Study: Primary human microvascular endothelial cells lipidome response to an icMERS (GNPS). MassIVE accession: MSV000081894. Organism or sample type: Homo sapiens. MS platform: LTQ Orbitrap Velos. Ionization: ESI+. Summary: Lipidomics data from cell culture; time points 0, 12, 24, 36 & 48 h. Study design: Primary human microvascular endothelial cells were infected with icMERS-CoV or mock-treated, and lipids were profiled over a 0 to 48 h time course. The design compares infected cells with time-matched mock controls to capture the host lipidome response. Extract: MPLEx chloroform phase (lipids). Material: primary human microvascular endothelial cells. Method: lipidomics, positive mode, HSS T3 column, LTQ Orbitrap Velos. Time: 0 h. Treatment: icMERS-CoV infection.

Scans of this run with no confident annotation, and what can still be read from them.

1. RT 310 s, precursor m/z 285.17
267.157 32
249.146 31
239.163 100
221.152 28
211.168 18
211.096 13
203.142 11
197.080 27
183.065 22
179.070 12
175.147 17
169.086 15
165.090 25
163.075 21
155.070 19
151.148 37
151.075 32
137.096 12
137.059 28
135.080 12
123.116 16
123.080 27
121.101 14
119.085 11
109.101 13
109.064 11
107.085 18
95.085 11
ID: Fragments with one fitting formula: 169.086 C9H13O3+, 155.070 C8H11O3+, 151.148 C11H19+, 137.096 C9H13O+, 135.080 C9H11O+, 123.116 C9H15+, 123.080 C8H11O+, 121.101 C9H13+, 119.085 C9H11+, 109.101 C8H13+, 107.085 C8H11+, 95.085 C7H11+.

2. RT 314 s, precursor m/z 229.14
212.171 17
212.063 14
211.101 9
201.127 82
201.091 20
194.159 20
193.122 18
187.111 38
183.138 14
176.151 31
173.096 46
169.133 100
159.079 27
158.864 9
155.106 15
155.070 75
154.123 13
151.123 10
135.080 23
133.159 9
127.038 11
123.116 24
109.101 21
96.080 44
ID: Fragments with one fitting formula: 155.070 C8H11O3+, 151.123 C9H15N2+, 96.080 C6H10N+.

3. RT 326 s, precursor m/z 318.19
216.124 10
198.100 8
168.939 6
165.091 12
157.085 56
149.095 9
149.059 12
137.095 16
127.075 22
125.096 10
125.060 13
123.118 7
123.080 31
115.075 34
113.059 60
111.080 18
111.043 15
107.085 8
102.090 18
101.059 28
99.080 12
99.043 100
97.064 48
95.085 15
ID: Fragments with one fitting formula: 157.085 C8H13O3+, 125.096 C8H13O+, 125.060 C7H9O2+, 123.080 C8H11O+, 115.075 C6H11O2+, 113.059 C6H9O2+, 107.085 C8H11+, 95.085 C7H11+.

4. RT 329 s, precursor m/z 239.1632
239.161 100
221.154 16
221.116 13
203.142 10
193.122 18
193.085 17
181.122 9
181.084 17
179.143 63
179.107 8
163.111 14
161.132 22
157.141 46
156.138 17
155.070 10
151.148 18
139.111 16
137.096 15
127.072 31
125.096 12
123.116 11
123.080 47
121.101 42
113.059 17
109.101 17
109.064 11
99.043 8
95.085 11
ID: Fragments with one fitting formula: 163.111 C11H15O+, 161.132 C12H17+, 155.070 C8H11O3+, 151.148 C11H19+, 139.111 C9H15O+, 137.096 C9H13O+, 125.096 C8H13O+, 123.116 C9H15+, 123.080 C8H11O+, 121.101 C9H13+, 113.059 C6H9O2+, 109.101 C8H13+, 95.085 C7H11+.

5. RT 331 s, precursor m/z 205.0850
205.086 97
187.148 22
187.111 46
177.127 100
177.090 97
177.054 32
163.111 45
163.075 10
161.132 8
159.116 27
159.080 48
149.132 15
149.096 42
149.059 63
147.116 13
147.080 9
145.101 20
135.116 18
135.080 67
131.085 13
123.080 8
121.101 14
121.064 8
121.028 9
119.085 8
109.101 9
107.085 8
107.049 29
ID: Fragments with one fitting formula: 149.096 C10H13O+, 145.101 C11H13+, 135.080 C9H11O+, 131.085 C10H11+, 121.101 C9H13+, 119.085 C9H11+, 107.085 C8H11+.

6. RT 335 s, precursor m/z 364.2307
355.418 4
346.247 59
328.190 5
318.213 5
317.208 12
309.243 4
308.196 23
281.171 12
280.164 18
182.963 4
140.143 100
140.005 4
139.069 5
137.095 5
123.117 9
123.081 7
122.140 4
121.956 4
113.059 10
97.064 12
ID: Fragments with one fitting formula: 140.143 C9H18N+, 123.117 C9H15+, 123.081 C8H11O+, 97.064 C6H9O+.

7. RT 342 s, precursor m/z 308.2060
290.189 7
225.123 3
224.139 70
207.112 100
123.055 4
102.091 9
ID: Not annotated.

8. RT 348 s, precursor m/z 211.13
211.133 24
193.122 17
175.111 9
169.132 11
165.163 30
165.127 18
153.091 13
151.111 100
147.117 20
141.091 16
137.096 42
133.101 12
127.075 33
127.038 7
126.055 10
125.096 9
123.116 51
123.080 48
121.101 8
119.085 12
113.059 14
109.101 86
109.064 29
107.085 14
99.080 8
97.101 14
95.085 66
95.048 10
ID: Fragments with one fitting formula: 141.091 C8H13O2+, 137.096 C9H13O+, 99.080 C6H11O+, 97.101 C7H13+.

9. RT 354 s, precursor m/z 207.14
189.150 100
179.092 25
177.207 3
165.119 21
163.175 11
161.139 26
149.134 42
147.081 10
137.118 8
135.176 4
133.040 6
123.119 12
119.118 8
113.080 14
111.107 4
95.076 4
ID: No confident match or formula.

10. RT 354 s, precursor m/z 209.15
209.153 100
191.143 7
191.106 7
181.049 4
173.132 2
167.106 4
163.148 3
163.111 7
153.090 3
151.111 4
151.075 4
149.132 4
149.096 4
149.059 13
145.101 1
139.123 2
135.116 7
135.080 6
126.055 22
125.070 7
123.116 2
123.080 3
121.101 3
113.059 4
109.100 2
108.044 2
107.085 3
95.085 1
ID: Fragments with one fitting formula: 163.111 C11H15O+, 151.111 C10H15O+, 149.096 C10H13O+, 135.116 C10H15+, 135.080 C9H11O+.

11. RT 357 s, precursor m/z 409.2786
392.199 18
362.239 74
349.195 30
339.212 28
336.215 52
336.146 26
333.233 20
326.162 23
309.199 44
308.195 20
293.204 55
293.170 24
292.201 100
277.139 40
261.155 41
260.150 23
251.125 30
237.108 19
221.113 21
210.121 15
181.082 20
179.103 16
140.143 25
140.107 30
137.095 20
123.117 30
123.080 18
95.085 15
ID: Fragments with one fitting formula: 140.143 C9H18N+, 140.107 C8H14NO+, 123.117 C9H15+, 123.080 C8H11O+, 95.085 C7H11+.

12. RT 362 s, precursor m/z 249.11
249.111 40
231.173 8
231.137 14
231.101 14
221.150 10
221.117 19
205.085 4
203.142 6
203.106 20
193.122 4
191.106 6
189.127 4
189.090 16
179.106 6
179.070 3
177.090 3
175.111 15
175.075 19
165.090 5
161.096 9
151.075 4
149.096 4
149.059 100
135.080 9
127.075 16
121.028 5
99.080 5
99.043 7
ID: Fragments with one fitting formula: 135.080 C9H11O+, 127.075 C7H11O2+.

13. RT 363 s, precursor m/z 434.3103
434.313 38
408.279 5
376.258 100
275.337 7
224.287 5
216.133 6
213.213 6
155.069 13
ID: Unassigned.

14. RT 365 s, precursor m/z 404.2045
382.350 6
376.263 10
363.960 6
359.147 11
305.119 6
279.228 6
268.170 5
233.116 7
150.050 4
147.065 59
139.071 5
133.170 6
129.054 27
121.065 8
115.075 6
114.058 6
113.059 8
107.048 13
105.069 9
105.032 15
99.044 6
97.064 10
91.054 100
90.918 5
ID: Fragments with one fitting formula: 129.054 C6H9O3+, 121.065 C8H9O+, 113.059 C6H9O2+, 105.069 C8H9+, 99.044 C5H7O2+, 91.054 C7H7+.

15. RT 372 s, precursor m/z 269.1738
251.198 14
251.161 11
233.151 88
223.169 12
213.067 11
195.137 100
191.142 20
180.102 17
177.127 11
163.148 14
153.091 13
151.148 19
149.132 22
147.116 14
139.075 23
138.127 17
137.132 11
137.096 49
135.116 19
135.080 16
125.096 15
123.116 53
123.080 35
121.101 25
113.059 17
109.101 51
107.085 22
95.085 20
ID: Fragments with one fitting formula: 163.148 C12H19+, 151.148 C11H19+, 149.132 C11H17+, 147.116 C11H15+, 138.127 C9H16N+, 137.132 C10H17+, 137.096 C9H13O+, 135.116 C10H15+, 135.080 C9H11O+, 125.096 C8H13O+, 123.116 C9H15+, 123.080 C8H11O+, 121.101 C9H13+, 109.101 C8H13+, 107.085 C8H11+, 95.085 C7H11+.

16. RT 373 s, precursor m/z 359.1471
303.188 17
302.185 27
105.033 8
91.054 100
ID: Fragments with one fitting formula: 91.054 C7H7+.

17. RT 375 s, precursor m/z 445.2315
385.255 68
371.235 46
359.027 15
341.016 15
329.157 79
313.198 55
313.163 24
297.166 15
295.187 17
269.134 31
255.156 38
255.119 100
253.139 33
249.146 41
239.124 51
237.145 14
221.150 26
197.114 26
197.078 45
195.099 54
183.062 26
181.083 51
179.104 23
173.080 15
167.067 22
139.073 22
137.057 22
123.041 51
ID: Unknown.

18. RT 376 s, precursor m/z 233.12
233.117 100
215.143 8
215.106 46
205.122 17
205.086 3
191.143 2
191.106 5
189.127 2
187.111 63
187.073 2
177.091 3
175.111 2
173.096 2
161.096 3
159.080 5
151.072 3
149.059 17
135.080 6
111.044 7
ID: Unassigned.

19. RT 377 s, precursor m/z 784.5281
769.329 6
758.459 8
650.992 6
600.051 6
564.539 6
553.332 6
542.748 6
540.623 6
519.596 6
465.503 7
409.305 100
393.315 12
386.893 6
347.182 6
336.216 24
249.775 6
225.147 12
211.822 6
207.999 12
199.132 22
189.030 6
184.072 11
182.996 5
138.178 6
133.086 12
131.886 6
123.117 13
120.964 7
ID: Fragments with one fitting formula: 133.086 C6H13O3+, 123.117 C9H15+.
